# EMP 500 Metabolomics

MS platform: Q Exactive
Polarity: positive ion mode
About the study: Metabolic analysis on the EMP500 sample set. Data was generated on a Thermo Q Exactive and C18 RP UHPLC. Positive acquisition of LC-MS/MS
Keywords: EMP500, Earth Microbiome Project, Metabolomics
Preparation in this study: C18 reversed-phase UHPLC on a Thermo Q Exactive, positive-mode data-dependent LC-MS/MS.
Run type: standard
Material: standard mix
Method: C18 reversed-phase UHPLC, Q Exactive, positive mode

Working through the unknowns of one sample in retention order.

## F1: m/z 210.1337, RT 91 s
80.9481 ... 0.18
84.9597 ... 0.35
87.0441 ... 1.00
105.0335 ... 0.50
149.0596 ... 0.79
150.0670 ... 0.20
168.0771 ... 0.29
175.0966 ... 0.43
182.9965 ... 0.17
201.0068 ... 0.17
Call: Likely formula C8H16O5 ([M+NH4]+, ion C8H20NO5+). Some main peaks are unassigned, so the spectrum may be mixed.

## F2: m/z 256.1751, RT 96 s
84.9597 ... 0.20
89.0596 ... 1.00 "C4H9O2+ (loss of C6H17NO4)"
133.0858 ... 0.60
177.1125 ... 0.10 "C8H17O4+ (loss of C2H9NO2)"
204.9335 ... 0.12
212.1070 ... 0.40
232.9281 ... 0.28
238.0858 ... 0.19
239.1485 ... 0.43 "C10H23O6+ (loss of NH3)"
250.9387 ... 0.18
Call: [M+NH4]+ of C10H22O6; a weak lead is pentaethylene glycol, OCCOCCOCCOCCOCCO or something close to it. Likely class: Organooxygen compounds. Estimated probability 0.58.
Ranked candidates for C10H22O6 [M+NH4]+: pentaethylene glycol, OCCOCCOCCOCCOCCO (0.29); something else (0.71)

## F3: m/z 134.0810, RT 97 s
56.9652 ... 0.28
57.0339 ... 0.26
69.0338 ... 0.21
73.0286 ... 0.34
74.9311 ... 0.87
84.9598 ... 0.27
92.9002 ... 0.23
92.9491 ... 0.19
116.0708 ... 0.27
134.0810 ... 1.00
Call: The ion is C5H12NO3+.

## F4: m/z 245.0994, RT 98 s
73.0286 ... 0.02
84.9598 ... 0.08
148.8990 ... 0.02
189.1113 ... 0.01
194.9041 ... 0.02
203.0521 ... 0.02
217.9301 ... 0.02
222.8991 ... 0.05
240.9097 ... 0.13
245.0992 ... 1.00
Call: The ion is C9H18NaO6+. This ion alone may not settle the call.

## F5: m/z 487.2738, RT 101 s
73.0286 ... 1.00 "C3H5O2+"
80.9478 ... 0.04
89.0596 ... 0.74 "C4H9O2+"
133.0859 ... 0.37
143.9504 ... 0.03
177.1122 ... 0.05 "C8H17O4+"
201.0252 ... 0.02
205.1056 ... 0.04
206.7857 ... 0.03
378.8000 ... 0.03
Call: Tentative composition C21H43O12+. Estimated probability 0.54.
Ranked candidates for C21H42O12 [M+H]+: O=COCCOCCOCCOCCOCCOCCOCCOCCOCCOCCO (in silico) (0.14); something else (0.86)

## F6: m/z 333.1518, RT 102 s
55.9568 ... 0.02
81.0309 ... 0.03 "C3H6NaO+"
126.1332 ... 0.03
149.0597 ... 0.63 "C9H9O2+ (loss of C4H17NaO6)"
150.0636 ... 0.11
263.1234 ... 0.03
333.1519 ... 1.00 "C13H26NaO8+ (precursor)"
Call: [M+Na]+ of C13H26O8; best candidate, uncertain: O=COCCOCCOCCOCCOCCOCCO. This ion alone may not settle the call. Estimated probability 0.66.

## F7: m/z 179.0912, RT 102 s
56.9652 ... 0.04
73.0287 ... 1.00 "C3H5O2+ (loss of C4H10O3)"
85.0284 ... 0.12 "C4H5O2+ (loss of C3H10O3)"
89.0597 ... 0.11 "C4H9O2+ (loss of C3H6O3)"
97.0284 ... 0.05 "C5H5O2+ (loss of C2H10O3)"
119.0493 ... 0.06
121.0647 ... 0.04
127.0389 ... 0.09 "C6H7O3+ (loss of CH8O2)"
145.0499 ... 0.04 "C6H9O4+ (loss of CH6O)"
155.9744 ... 0.06
Call: Tentative composition C7H15O5+. Estimated probability 0.63.
Ranked candidates for C7H14O5 [M+H]+: 2-[2-(2-hydroxyethoxy)ethoxy]ethyl formate, O=COCCOCCOCCO (0.40); something else (0.60)

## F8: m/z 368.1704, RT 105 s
80.9482 ... 0.09
131.0343 ... 0.18 "C5H7O4+"
145.0500 ... 0.08 "C6H9O4+"
159.0653 ... 1.00 "C7H11O4+"
164.1066 ... 0.43 "C10H14NO+"
272.0928 ... 0.23 "C15H14NO4+ (loss of C3H12O3)"
304.1180 ... 0.26 "C16H18NO5+ (loss of C2H8O2)"
318.1327 ... 0.18 "C17H20NO5+ (loss of CH6O2)"
350.1595 ... 0.71 "C18H24NO6+ (loss of H2O)"
368.1701 ... 0.17 "C18H26NO7+ (precursor)"
Call: Likely formula C18H25NO7 ([M+H]+, ion C18H26NO7+). Estimated probability 0.86.

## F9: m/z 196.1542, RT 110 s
73.0286 ... 0.30 "C3H5O2+ (loss of C5H17NO2)"
89.0597 ... 1.00 "C4H9O2+ (loss of C4H13NO2)"
90.0630 ... 0.09
107.0703 ... 0.05 "C4H11O3+ (loss of C4H11NO)"
113.9636 ... 0.12
131.9741 ... 0.07
133.0858 ... 0.22
134.0892 ... 0.04
136.0480 ... 0.04
151.0962 ... 0.06 "C6H15O4+ (loss of C2H7N)"
Call: [M+NH4]+ of C8H18O4; best candidate, uncertain: 2-[2-(2-Ethoxyethoxy)ethoxy]ethanol, CCOCCOCCOCCO. Likely class: Organooxygen compounds. Estimated probability 0.67.
Ranked candidates for C8H18O4 [M+NH4]+: 2-[2-(2-Ethoxyethoxy)ethoxy]ethanol, CCOCCOCCOCCO (0.67); something else (0.33)

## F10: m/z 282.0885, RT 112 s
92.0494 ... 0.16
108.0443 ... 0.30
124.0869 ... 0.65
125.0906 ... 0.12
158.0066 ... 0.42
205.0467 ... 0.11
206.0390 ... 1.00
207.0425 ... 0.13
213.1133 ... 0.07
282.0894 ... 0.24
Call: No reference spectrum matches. Formula: undetermined. Small ions: 124.0869 C6H10N3+, 108.0443 C6H6NO+, 92.0494 C6H6N+.

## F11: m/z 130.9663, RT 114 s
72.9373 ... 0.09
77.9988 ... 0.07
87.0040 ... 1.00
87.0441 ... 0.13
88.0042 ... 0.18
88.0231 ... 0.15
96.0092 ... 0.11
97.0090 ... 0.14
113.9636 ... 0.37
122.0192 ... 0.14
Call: Likely iron adduct ion: FeC2H5NO2+. This scan alone may not settle the call. Estimated probability 0.95.

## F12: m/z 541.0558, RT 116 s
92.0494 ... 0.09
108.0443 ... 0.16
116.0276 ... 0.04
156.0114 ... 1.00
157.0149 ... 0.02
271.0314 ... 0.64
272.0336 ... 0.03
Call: Possibly a dimer of the ion at 271.0314. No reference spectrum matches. Formula: undetermined. Small ions: 108.0443 C6H6NO+, 92.0494 C6H6N+.

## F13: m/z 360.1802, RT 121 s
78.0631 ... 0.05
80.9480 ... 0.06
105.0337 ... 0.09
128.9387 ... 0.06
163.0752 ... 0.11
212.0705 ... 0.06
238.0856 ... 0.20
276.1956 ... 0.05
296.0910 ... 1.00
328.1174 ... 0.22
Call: Tentative composition C20H26NO5+. This scan alone may not settle the call. Some main peaks are unassigned, so the spectrum may be mixed.

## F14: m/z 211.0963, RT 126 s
80.9480 ... 0.17
84.9598 ... 0.11
87.0441 ... 0.51 "C4H7O2+ (loss of C7H8O2)"
88.9525 ... 0.09
89.0597 ... 0.12 "C4H9O2+ (loss of C7H6O2)"
105.0335 ... 0.55 "C7H5O+ (loss of C4H10O3)"
149.0598 ... 1.00 "C9H9O2+ (loss of C2H6O2)"
150.0647 ... 0.04
168.0768 ... 0.11
175.0964 ... 0.21
Call: [M+H]+ of C11H14O4; a weak lead is 2-(2-Hydroxyethoxy)ethyl benzoate, O=C(OCCOCCO)c1ccccc1 or something close to it. Likely class: Benzene and substituted derivatives. Estimated probability 0.52.
Ranked candidates for C11H14O4 [M+H]+: 2-(2-Hydroxyethoxy)ethyl benzoate, O=C(OCCOCCO)c1ccccc1 (0.41); something else (0.59)

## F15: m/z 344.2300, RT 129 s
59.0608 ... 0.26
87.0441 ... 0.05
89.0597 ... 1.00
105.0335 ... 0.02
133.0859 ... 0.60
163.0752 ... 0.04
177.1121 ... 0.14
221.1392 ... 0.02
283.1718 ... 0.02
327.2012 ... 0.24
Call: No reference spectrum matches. Formula: undetermined. Small ions: 89.0597 C4H9O2+, 59.0608 C2H7N2+. Commonly read as 89.0597 (polyethylene glycol unit), though other structures fit.

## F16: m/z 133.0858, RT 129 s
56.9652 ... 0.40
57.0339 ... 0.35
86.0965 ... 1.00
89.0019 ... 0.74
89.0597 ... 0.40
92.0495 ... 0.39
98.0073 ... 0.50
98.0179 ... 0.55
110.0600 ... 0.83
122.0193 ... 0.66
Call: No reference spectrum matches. Formula: undetermined. Small ions: 89.0597 C4H9O2+, 57.0339 C3H5O+. Commonly read as 89.0597 (polyethylene glycol unit), though other structures fit.

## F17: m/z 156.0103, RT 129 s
65.0389 ... 0.25 "C5H5+ (loss of CHNO2S)"
68.0497 ... 0.16 "C4H6N+ (loss of C2O2S)"
72.9373 ... 0.27
74.9311 ... 0.21
90.9478 ... 0.11
92.0494 ... 0.77 "C6H6N+ (loss of O2S)"
108.0443 ... 1.00 "C6H6NO+ (loss of OS)"
110.0600 ... 0.36
113.9636 ... 0.47 "C3NO2S+ (loss of C3H6)"
131.9742 ... 0.23
Call: Likely formula C6H5NO2S ([M+H]+, ion C6H6NO2S+). Estimated probability 0.85.

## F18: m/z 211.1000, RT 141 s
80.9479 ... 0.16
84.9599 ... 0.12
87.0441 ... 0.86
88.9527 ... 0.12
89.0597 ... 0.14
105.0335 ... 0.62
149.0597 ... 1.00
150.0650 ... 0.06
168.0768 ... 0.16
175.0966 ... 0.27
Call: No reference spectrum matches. Formula: undetermined. Small ions: 89.0597 C4H9O2+.

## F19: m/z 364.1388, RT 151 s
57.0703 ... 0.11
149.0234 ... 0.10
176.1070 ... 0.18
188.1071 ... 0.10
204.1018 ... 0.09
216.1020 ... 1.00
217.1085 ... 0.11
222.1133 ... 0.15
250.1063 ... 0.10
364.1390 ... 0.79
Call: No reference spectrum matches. Tentative formulas, best first: C18H22NO7+ (87% of fragment height). Under C18H22NO7+: fragment formulas: 250.1063 C13H16NO4+, 222.1133 C12H16NO3+, 216.1020 C13H14NO2+, 204.1018 C12H14NO2+, 188.1071 C12H14NO+, 176.1070 C11H14NO+, 149.0234 C8H5O3+, 57.0703 C4H9+. Precursor loses C6H8O6 to 188.1071.

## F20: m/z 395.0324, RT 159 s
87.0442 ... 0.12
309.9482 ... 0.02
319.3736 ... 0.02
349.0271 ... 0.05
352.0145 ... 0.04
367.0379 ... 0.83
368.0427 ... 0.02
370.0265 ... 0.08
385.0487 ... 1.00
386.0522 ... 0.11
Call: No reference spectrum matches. Formula: undetermined. Precursor loses CO to 367.0379. Small ions: 87.0442 C4H7O2+.

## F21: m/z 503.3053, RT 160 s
73.0286 ... 0.24 "C3H5O2+"
80.9480 ... 0.04
87.0443 ... 0.09 "C4H7O2+"
89.0597 ... 1.00 "C4H9O2+"
133.0859 ... 0.58
134.8749 ... 0.02
168.8167 ... 0.02
177.1122 ... 0.10 "C8H17O4+"
257.9712 ... 0.02
447.3468 ... 0.03
Call: [M+H]+ of C22H46O12; best candidate, uncertain: undecaethylene glycol, OCCOCCOCCOCCOCCOCCOCCOCCOCCOCCOCCO. Likely class: Organooxygen compounds. Estimated probability 0.57.
Ranked candidates for C22H46O12 [M+H]+: undecaethylene glycol, OCCOCCOCCOCCOCCOCCOCCOCCOCCOCCOCCO (0.57); something else (0.43)

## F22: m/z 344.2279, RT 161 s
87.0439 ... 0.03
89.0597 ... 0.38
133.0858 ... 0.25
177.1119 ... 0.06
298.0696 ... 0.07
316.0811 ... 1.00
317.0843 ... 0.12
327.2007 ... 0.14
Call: Tentative composition C14H34NO8+. Some main peaks are unassigned, so the spectrum may be mixed.

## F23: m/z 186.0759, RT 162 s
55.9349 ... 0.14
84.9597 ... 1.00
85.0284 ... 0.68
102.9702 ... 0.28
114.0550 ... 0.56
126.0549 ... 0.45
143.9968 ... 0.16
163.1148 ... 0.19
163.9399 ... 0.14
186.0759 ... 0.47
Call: The ion is C8H12NO4+.

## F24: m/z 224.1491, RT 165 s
73.0286 ... 1.00 "C3H5O2+ (loss of C6H17NO3)"
89.0596 ... 0.42 "C4H9O2+ (loss of C5H13NO3)"
113.9636 ... 0.19
131.9743 ... 0.08
133.0860 ... 0.12
141.9585 ... 0.16
155.9745 ... 0.18
159.9691 ... 0.16
177.9564 ... 0.15
200.9721 ... 0.15
Call: Tentative composition C9H22NO5+. Estimated probability 0.61.

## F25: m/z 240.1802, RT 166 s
73.0287 ... 0.38 "C3H5O2+ (loss of C7H21NO3)"
89.0597 ... 1.00 "C4H9O2+ (loss of C6H17NO3)"
90.0630 ... 0.07
107.0703 ... 0.04 "C4H11O3+ (loss of C6H15NO2)"
133.0859 ... 0.42
134.0894 ... 0.04
151.0965 ... 0.04
177.1129 ... 0.04 "C8H17O4+ (loss of C2H9NO)"
195.1227 ... 0.42 "C8H19O5+ (loss of C2H7N)"
223.1181 ... 0.05
Call: [M+NH4]+ of C10H22O5; best candidate, uncertain: 3,6,9,12-Tetraoxatetradecan-1-ol, CCOCCOCCOCCOCCO. Likely class: Organooxygen compounds. Estimated probability 0.54.
Ranked candidates for C10H22O5 [M+NH4]+: 3,6,9,12-Tetraoxatetradecan-1-ol, CCOCCOCCOCCOCCO (0.54); something else (0.46)

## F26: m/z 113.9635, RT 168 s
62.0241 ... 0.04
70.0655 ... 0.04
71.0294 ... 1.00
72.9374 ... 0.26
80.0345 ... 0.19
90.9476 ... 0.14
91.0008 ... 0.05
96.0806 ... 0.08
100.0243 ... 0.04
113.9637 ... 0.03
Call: Likely iron adduct ion: FeC2H4NO+. This scan alone may not settle the call. Estimated probability 0.95.

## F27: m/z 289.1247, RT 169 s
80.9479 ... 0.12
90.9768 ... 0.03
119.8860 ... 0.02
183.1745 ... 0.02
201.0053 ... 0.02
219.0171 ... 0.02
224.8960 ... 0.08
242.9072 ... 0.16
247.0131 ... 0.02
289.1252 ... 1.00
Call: Reads as inorganic or metal-containing ion. Estimated probability 0.80.

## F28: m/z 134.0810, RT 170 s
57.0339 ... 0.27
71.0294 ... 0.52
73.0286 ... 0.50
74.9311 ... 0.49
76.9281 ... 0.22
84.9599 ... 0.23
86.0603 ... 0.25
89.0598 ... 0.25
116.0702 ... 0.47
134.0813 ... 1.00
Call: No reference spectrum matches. Formula: undetermined. Precursor loses H2O to 116.0702, CH3NO to 89.0598. Small ions: 116.0702 C5H10NO2+, 89.0598 C4H9O2+, 86.0603 C4H8NO+, 73.0286 C3H5O2+, 57.0339 C3H5O+. Commonly read as 89.0598 (polyethylene glycol unit), though other structures fit.

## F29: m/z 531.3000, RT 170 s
54.0139 ... 0.05
69.0586 ... 0.05
70.9725 ... 0.07
73.0286 ... 1.00 "C3H5O2+"
80.9480 ... 0.08
89.0597 ... 0.67 "C4H9O2+"
90.0832 ... 0.07
133.0858 ... 0.48
384.8732 ... 0.08
427.7148 ... 0.07
Call: Tentative composition C23H47O13+. Estimated probability 0.70.
Ranked candidates for C23H46O13 [M+H]+: O=C(O)CCOCCOCCOCCOCCOCCOCCOCCOCCOCCOCCO (0.11); O=COCCOCCOCCOCCOCCOCCOCCOCCOCCOCCOCCO (in silico) (0.07); COC(=O)COCCOCCOCCOCCOCCOCCOCCOCCOCCOCCO (0.06); something else (0.76)

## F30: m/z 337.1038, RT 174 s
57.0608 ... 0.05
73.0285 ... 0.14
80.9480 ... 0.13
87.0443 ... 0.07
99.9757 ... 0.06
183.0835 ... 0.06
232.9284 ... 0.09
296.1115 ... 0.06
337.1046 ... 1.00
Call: Tentative composition C15H17N2O7+. May be an in-source fragment.

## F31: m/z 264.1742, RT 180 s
87.0440 ... 0.60
91.0542 ... 0.61 "C7H7+ benzyl/tropylium"
105.0698 ... 0.52 "C8H9+ (loss of C11H13N)"
117.0699 ... 0.46 "C9H9+ (loss of C10H13N)"
155.0859 ... 0.16 "C12H11+ (loss of C7H11N)"
191.0853 ... 0.27 "C15H11+ (loss of C4H11N)"
205.1013 ... 0.14 "C16H13+ (piece *C=C1c2ccccc2CCc2ccccc21)"
233.1323 ... 0.80 "C18H17+ (loss of CH5N)"
240.9097 ... 0.17
264.1739 ... 1.00 "C19H22N+ (precursor)"
Call: Likely Nortriptyline, CNCCC=C1c2ccccc2CCc2ccccc21 (C19H21N, [M+H]+). Likely class: Dibenzocycloheptenes. Estimated probability 0.72.
Ranked candidates for C19H21N [M+H]+: Nortriptyline, CNCCC=C1c2ccccc2CCc2ccccc21 (0.72); something else (0.28)

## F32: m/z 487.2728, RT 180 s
71.8937 ... 0.03
73.0286 ... 1.00 "C3H5O2+"
80.9481 ... 0.06
87.0442 ... 0.06 "C4H7O2+"
89.0597 ... 0.83 "C4H9O2+"
95.1274 ... 0.03
133.0859 ... 0.52
177.1127 ... 0.04 "C8H17O4+"
205.1080 ... 0.04 "C9H17O5+"
278.1877 ... 0.10
Call: Tentative composition C21H43O12+. Estimated probability 0.54.
Ranked candidates for C21H42O12 [M+H]+: O=COCCOCCOCCOCCOCCOCCOCCOCCOCCOCCO (in silico) (0.14); something else (0.86)

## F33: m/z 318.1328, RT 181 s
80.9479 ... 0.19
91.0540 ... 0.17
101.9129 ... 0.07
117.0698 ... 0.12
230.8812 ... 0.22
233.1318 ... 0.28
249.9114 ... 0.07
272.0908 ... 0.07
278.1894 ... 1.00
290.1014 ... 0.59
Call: Tentative composition C17H20NO5+. This scan alone may not settle the call. Some main peaks are unassigned, so the spectrum may be mixed.

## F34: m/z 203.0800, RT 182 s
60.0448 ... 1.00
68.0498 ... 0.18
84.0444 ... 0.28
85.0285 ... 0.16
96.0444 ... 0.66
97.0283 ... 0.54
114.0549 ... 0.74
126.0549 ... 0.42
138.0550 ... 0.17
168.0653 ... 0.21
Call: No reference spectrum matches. Formula: undetermined. Small ions: 138.0550 C7H8NO2+, 126.0549 C6H8NO2+, 114.0549 C5H8NO2+, 97.0283 C5H5O2+, 96.0444 C5H6NO+, 85.0285 C4H5O2+, 84.0444 C4H6NO+, 68.0498 C4H6N+, 60.0448 C2H6NO+. Commonly read as 84.0444 (glutamate or glutamine fragment), though other structures fit.
